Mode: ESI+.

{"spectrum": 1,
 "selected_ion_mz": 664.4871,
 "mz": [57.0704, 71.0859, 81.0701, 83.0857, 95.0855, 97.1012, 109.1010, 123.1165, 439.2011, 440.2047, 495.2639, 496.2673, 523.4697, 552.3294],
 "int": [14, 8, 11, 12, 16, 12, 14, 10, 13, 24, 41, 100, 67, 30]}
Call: The ion is C35H71NO8P+. Much of the strong signal is not assigned to this ion. RT 1460 s.

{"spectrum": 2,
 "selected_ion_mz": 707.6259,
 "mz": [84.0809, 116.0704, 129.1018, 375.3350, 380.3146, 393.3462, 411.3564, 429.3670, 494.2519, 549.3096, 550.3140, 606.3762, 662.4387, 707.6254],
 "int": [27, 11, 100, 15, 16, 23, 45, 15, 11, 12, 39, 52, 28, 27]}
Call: Tentative composition C43H83N2O5+. RT 1460 s.
Peak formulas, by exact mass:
84.0809: C5H10N+
116.0704: C5H10NO2+
129.1018: C6H13N2O+
375.3350: C24H43N2O+
380.3146: C23H42NO3+
393.3462: C24H45N2O2+
411.3564: C24H47N2O3+
429.3670: C24H49N2O4+
707.6254: C43H83N2O5+ (precursor)

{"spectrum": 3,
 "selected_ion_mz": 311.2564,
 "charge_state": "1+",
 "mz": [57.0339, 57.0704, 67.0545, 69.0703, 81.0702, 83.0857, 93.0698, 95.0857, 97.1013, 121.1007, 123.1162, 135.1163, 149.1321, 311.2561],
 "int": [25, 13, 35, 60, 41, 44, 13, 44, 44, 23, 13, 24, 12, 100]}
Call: Tentatively the lipid MG 16:1 (C19H36O4, [M+H-H2O]+). RT 1461 s.
Peak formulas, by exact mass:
57.0339: C3H5O+
57.0704: C4H9+
67.0545: C5H7+
69.0703: C5H9+
81.0702: C6H9+
83.0857: C6H11+
93.0698: C7H9+
95.0857: C7H11+
97.1013: C7H13+
121.1007: C9H13+
123.1162: C9H15+
135.1163: C10H15+
149.1321: C11H17+
311.2561: C19H35O3+ (precursor)

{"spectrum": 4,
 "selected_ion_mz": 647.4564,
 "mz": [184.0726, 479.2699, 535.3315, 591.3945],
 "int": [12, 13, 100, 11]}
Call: [M+H]+ of C42H63O3P, probably Irgafos 168, CC(C)(C)c1ccc(OP(Oc2ccc(C(C)(C)C)cc2C(C)(C)C)Oc2ccc(C(C)(C)C)cc2C(C)(C)C)c(C(C)(C)C)c1. Likely class: Benzene and substituted derivatives. RT 1460 s.
Candidates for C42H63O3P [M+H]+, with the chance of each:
Irgafos 168, CC(C)(C)c1ccc(OP(Oc2ccc(C(C)(C)C)cc2C(C)(C)C)Oc2ccc(C(C)(C)C)cc2C(C)(C)C)c(C(C)(C)C)c1, p=0.82
none of these, p=0.18
Peak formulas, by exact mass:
479.2699: C30H40O3P+
535.3315: C34H48O3P+
591.3945: C38H56O3P+

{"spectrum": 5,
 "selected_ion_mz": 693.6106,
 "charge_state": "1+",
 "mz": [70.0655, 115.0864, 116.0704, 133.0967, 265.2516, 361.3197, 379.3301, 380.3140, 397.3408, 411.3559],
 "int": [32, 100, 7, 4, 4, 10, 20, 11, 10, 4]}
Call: C42H81N2O5+; most likely C42H80N2O5 as [M+H]+. No structure assigned. RT 1462 s.
Candidates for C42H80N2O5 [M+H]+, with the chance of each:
CCCCCCCCCCCCCCCC(CC(=O)NC(CCCN)C(=O)O)OC(=O)CCCCCCCCCC1CC1CCCCCC, p=0.24
CCCCCCCCCC=CCCCCCCCC(=O)OC(CCCCCCCCC)CCCCCCCC(=O)NC(CCCN)C(=O)O, p=0.03
CCCCCCCCC=CCCCCCCCCC(=O)OC(CCCCCCCCCCCCCCC)CC(=O)NC(CCCN)C(=O)O (in silico), p=0.03
none of these, p=0.70
Peak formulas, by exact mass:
70.0655: C4H8N+
115.0864: C5H11N2O+
116.0704: C5H10NO2+
133.0967: C5H13N2O2+
361.3197: C23H41N2O+
379.3301: C23H43N2O2+
380.3140: C23H42NO3+
397.3408: C23H45N2O3+

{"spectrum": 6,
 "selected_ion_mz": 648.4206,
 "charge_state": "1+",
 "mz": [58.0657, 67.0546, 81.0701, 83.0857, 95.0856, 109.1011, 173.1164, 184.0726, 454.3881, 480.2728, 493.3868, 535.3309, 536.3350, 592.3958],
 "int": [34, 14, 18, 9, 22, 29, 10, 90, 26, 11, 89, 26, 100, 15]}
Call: C33H63NO9P+; most likely C33H62NO9P as [M+H]+. No structure assigned. RT 1460 s.
Candidates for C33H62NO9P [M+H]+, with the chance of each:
CCCCCCCCC=CCCCCCCCC(=O)OCC(COP(=O)(O)OCCNC)OC(=O)CCCCCCCC=O (in silico), p=0.18
none of these, p=0.82
Peak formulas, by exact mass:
58.0657: C3H8N+
67.0546: C5H7+
81.0701: C6H9+
83.0857: C6H11+
95.0856: C7H11+
109.1011: C8H13+
173.1164: C9H17O3+
184.0726: C5H15NO4P+
454.3881: C27H52NO4+
480.2728: C22H43NO8P+
493.3868: C30H53O5+
536.3350: C26H51NO8P+
592.3958: C30H59NO8P+

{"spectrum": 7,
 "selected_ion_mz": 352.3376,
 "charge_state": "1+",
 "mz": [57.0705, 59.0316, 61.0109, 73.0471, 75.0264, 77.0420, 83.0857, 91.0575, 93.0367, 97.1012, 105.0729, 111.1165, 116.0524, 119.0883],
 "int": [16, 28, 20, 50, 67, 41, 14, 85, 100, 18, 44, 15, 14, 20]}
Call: By mass alone: 111.1165 C8H15+, 97.1012 C7H13+, 83.0857 C6H11+, 57.0705 C4H9+. RT 1460 s.

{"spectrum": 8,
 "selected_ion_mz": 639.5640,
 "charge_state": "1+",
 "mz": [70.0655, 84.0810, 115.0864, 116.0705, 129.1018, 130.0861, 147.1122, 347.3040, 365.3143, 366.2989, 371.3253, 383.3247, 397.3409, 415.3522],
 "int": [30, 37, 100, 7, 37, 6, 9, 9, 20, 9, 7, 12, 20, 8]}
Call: Likely NAOrn 16:0/17:0, CCCCCCCCCCCCCCCC(=O)OC(CCCCCCCC)CCCCCCCC(=O)NC(CCCN)C(=O)O or a close isomer (C38H74N2O5, [M+H]+). RT 1461 s.
Peak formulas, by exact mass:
70.0655: C4H8N+
84.0810: C5H10N+
115.0864: C5H11N2O+
116.0705: C5H10NO2+
129.1018: C6H13N2O+
130.0861: C6H12NO2+
147.1122: C6H15N2O2+
347.3040: C22H39N2O+
365.3143: C22H41N2O2+
366.2989: C22H40NO3+
371.3253: C21H43N2O3+
383.3247: C22H43N2O3+
397.3409: C23H45N2O3+
415.3522: C23H47N2O4+

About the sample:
Sample origin: Limimaricola aestuariicola
MS platform: Q Exactive Plus
Preparation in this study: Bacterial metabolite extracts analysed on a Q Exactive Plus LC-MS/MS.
Setting: Wadden Sea isolate
Material: bacterial metabolite extract
Study: microbeMASST submission MPI Bremen
